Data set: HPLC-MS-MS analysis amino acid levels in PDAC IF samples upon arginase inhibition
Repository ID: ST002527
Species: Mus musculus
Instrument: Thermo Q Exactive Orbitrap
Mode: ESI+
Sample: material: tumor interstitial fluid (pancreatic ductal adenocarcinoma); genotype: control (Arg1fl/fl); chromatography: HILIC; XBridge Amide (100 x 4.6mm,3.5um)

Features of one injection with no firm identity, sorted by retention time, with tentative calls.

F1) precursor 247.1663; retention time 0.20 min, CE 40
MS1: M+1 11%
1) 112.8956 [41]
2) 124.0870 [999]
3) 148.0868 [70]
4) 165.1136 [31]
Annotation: Best ion formula, uncertain: C12H19N6+.
Peak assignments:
124.0870 = C6H10N3+ loss of C6H9N3
148.0868 = C8H10N3+ loss of C4H9N3

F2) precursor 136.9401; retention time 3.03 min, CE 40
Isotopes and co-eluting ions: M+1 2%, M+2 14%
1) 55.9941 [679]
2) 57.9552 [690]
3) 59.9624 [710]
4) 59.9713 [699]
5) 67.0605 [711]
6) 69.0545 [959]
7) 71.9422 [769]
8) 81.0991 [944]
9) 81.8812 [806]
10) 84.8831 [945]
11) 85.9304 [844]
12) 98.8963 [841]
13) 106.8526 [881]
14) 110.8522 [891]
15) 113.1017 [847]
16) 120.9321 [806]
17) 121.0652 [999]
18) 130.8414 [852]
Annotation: Reads as inorganic or metal-containing ion.

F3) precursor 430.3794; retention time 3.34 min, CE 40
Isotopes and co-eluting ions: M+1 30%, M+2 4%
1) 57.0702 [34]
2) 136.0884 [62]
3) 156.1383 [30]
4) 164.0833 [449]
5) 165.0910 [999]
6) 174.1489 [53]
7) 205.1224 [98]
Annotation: Small ions: 174.1489 C9H20NO2+, 165.0910 C10H13O2+.
